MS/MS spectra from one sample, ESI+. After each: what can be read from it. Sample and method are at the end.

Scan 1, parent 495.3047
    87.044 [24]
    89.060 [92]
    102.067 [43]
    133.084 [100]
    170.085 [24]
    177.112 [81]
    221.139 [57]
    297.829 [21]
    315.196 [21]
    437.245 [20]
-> Fragments with one fitting formula: 89.060 C4H9O2+, 87.044 C4H7O2+. Possible markers: 89.060 (polyethylene glycol unit). tR 3.7 min.

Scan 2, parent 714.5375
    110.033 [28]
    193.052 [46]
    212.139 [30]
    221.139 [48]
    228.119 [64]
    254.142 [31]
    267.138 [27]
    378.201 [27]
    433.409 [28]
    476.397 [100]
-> Fragments with one fitting formula: 110.033 C4H4N3O+. Ranked ion formulas (unconfirmed): C38H78NNaO7P+, score 0.12. tR 5.0 min.

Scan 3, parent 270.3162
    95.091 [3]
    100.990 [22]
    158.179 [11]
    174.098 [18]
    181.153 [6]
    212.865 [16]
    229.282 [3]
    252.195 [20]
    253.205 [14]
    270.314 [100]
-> Tentative composition C18H40N+. A better scan would help confirm this. Much of the strong signal is not assigned to this ion. tR 5.6 min.

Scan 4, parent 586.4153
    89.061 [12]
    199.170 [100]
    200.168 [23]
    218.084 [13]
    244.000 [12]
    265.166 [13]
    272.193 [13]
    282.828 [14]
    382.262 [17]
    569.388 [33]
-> Neutral losses: NH3 to 569.388. Fragments with one fitting formula: 89.061 C4H9O2+. tR 5.7 min.

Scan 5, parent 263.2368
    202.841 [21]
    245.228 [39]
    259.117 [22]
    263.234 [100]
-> Tentative composition C18H31O+. May be an in-source fragment. tR 5.7 min.

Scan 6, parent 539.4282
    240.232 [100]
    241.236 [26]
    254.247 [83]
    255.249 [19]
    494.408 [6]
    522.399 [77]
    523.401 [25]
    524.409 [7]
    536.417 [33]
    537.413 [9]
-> Neutral losses: NH3 to 522.399. tR 6.0 min.

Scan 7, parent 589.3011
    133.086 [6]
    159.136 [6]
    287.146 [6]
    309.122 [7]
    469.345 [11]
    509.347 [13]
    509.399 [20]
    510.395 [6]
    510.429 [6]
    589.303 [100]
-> Neutral losses: SO3 to 509.347. tR 6.2 min.

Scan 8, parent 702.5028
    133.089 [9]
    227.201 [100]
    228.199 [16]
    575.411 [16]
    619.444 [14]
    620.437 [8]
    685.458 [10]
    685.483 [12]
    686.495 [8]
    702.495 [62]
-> [M+NH4]+ of C34H68O13; a weak lead is CCCCCCCCCCCC(=O)OCCOCCOCCOCCOCCOCCOCCOCCOCCOCCOCCO or something close to it. A better scan would help confirm this. tR 6.3 min.
Candidates for C34H68O13 [M+NH4]+, with the chance of each: 69% CCCCCCCCCCCC(=O)OCCOCCOCCOCCOCCOCCOCCOCCOCCOCCOCCO; 31% none of these
Peaks: 702.495: C34H72NO13+ precursor; 620.437: C32H62NO10+ (C2H10O3 lost); 619.444: C33H63O10+ (CH9NO3 lost); 575.411: C31H59O9+; 227.201: C14H27O2+

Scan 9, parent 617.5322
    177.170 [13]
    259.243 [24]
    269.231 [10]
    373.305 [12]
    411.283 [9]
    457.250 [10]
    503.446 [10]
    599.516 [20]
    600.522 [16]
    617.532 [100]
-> Unassigned. tR 7.5 min.

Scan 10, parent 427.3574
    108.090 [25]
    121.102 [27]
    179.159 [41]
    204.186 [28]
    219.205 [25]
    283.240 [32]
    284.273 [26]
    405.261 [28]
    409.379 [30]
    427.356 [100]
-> Tentative composition C29H47O2+. tR 7.8 min.

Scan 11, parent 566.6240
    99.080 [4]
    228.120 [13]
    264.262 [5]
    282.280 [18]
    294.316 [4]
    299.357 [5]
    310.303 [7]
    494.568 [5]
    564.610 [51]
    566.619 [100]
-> Ranked ion formulas (unconfirmed): C38H80NO+, score 0.46. tR 9.2 min.

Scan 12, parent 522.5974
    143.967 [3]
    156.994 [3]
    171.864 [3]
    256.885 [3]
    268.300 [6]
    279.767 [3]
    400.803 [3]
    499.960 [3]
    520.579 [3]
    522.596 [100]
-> Tentative composition C36H76N+. tR 10.0 min.

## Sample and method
Sample origin: Homo sapiens
Acquired on: maXis
Preparation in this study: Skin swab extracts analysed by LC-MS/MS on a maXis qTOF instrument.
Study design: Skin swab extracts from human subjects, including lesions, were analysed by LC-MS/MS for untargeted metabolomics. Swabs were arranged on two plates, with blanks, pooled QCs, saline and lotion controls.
Sample metadata: material: skin swab extract
Data set: skin swabs
Tags: skin swabs, lesions
